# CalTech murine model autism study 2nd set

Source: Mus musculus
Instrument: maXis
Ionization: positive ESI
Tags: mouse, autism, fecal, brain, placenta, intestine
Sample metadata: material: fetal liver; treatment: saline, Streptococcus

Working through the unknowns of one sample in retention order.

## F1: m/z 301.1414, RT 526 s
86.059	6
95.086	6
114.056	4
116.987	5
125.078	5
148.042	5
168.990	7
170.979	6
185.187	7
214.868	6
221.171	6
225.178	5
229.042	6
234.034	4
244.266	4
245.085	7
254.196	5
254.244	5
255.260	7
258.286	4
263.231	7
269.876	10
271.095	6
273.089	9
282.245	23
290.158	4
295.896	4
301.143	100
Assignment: Best ion formula, uncertain: C16H22NaO4+. This scan alone may not settle the call.

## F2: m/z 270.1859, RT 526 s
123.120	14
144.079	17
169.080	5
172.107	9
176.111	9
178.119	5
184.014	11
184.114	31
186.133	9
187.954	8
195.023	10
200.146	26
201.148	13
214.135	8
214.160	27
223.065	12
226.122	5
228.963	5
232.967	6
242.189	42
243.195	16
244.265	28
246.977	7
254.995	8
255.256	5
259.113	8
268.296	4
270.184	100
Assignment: Best ion formula, uncertain: C18H24NO+.

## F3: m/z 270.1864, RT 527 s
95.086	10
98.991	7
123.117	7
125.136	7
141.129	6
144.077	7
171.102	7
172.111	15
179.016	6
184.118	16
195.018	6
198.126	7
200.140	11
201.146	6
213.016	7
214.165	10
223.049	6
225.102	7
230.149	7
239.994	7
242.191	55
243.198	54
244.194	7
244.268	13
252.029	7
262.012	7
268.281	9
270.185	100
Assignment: Best ion formula, uncertain: C18H24NO+.

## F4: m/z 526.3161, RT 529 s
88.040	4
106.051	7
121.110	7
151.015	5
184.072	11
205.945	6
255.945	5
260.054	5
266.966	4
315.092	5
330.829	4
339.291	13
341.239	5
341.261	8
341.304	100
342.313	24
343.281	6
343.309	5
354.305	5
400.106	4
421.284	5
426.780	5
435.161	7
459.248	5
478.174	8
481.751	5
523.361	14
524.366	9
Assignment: Best ion formula, uncertain: C24H49NO9P+. Class: Glycerophospholipids. Estimated probability 0.74.
Annotated peaks: 88.040 C3H6NO2+; 151.015 C4H8O4P+; 260.054 C6H15NO8P+; 339.291 C21H39O3+; 341.304 C21H41O3+

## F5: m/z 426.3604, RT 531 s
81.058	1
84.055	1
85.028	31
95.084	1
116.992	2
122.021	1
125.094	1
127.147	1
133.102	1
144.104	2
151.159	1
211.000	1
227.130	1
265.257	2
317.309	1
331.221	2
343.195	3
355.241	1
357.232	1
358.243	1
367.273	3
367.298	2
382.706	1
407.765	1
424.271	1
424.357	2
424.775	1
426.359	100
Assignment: Best ion formula, uncertain: C25H48NO4+. Estimated probability 0.53.
Annotated peaks: 85.028 C4H5O2+; 426.359 C25H48NO4+ (precursor)

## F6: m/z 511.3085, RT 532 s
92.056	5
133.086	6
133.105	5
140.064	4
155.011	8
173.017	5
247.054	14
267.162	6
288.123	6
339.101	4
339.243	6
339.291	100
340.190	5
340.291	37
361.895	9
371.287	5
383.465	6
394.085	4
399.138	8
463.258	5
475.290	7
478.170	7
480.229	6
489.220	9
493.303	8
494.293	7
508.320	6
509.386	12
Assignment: Best ion formula, uncertain: C28H47O6S+. Estimated probability 0.80.
Annotated peaks: 133.105 C7H17S+; 267.162 C12H27O4S+; 339.291 C21H39O3+; 475.290 C28H43O4S+ loss of 2 H2O
Candidates for C28H46O6S [M+H]+, with the chance of each: CCCCCCCCC=CCCCCCCCC(=O)OCC(O)COS(=O)(=O)c1ccc(C)cc1, p=10%; something else, p=90%

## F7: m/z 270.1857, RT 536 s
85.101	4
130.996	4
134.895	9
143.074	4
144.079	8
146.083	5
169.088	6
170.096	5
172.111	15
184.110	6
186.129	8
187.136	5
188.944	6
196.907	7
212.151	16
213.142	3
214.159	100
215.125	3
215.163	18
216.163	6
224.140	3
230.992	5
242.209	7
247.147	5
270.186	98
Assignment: Ion C18H24NO+, likely [M+H]+ of C18H23NO; structure open. This scan alone may not settle the call. Estimated probability 0.74.
Annotated peaks: 170.096 C12H12N+; 214.159 C15H20N+ loss of C3H4O; 270.186 C18H24NO+ (precursor)

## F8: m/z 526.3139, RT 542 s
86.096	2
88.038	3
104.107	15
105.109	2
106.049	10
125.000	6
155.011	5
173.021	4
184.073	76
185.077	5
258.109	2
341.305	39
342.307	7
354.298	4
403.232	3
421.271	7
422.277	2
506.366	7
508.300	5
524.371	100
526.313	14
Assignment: Composition C24H49NO9P+; not identified further. Class: Glycerophospholipids. Estimated probability 1.00.
Annotated peaks: 104.107 C5H14NO+; 125.000 C2H6O4P+; 155.011 C3H8O5P+; 184.073 C5H15NO4P+; 341.305 C21H41O3+; 421.271 C21H42O6P+; 526.313 C24H49NO9P+ (precursor)

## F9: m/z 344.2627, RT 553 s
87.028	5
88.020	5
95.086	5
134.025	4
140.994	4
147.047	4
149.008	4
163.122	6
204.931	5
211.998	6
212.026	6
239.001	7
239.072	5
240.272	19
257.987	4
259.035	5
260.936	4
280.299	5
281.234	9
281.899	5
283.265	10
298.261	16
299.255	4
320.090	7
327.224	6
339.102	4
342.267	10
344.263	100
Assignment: Best ion formula, uncertain: C19H38NO2S+. This scan alone may not settle the call.

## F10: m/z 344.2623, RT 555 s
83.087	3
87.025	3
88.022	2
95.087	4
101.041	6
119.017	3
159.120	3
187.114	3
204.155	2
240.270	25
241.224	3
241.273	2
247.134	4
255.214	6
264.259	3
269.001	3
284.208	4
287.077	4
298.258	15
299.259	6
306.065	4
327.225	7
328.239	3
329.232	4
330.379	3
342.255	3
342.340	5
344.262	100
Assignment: Best ion formula, uncertain: C19H38NO2S+. This scan alone may not settle the call.

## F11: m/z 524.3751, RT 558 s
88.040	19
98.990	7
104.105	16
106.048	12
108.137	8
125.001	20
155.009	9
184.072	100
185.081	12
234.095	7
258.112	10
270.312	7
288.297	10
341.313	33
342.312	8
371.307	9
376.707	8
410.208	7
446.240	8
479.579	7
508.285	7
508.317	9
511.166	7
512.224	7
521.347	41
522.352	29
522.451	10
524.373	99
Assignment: Composition C26H55NO7P+; not identified further. This scan alone may not settle the call.

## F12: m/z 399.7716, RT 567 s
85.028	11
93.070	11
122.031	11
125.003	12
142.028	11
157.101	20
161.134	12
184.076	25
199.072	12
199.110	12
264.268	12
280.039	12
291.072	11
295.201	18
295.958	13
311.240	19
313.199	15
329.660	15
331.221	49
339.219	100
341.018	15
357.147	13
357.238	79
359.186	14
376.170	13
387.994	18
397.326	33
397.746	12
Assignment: Fragments with one fitting formula: 157.101 C12H13+, 93.070 C7H9+, 85.028 C4H5O2+.

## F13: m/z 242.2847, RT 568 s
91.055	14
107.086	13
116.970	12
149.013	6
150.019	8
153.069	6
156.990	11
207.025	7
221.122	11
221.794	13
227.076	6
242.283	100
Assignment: Composition C16H36N+; not identified further.

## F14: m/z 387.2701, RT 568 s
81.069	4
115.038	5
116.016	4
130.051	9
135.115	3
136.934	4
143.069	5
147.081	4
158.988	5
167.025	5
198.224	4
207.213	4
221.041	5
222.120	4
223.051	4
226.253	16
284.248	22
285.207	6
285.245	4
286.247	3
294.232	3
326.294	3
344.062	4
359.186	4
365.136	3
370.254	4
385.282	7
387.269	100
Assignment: Fragments with one fitting formula: 130.051 C5H8NO3+.

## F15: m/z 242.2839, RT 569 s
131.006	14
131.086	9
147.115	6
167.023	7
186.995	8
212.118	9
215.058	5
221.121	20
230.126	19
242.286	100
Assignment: Best ion formula, uncertain: C16H36N+. This scan alone may not settle the call.

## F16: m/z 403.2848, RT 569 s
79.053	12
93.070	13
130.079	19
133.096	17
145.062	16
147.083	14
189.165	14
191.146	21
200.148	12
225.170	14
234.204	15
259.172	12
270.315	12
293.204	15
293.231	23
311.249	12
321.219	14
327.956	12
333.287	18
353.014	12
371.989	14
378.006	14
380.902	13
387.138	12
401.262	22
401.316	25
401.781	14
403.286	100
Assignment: Best ion formula, uncertain: C25H39O4+. Much of the strong signal is not assigned to this ion.

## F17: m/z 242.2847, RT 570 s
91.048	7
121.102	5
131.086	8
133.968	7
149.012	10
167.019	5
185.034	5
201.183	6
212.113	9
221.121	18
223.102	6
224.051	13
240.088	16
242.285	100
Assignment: Best ion formula, uncertain: C16H36N+.

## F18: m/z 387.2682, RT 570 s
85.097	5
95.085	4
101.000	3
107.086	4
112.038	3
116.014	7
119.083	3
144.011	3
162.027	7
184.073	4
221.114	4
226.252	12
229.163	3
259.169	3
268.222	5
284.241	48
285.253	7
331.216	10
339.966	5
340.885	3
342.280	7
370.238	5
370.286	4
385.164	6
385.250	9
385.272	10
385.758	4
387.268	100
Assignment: Formula candidates: C20H39N2O3S+ (47% of fragment height). The first would be C20H38N2O3S as [M+H]+. If C20H39N2O3S+: fragment formulas: 285.253 C16H33N2O2+, 284.241 C17H34NS+, 229.163 C13H25OS+, 226.252 C15H32N+, 144.011 C5H6NO2S+, 107.086 C8H11+, 95.085 C7H11+.

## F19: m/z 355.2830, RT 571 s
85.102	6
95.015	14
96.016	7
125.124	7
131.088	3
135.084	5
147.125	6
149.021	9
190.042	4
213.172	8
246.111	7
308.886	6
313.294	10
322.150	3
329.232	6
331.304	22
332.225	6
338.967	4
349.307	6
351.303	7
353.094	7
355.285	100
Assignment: Composition C21H39O4+; not identified further. This scan alone may not settle the call.
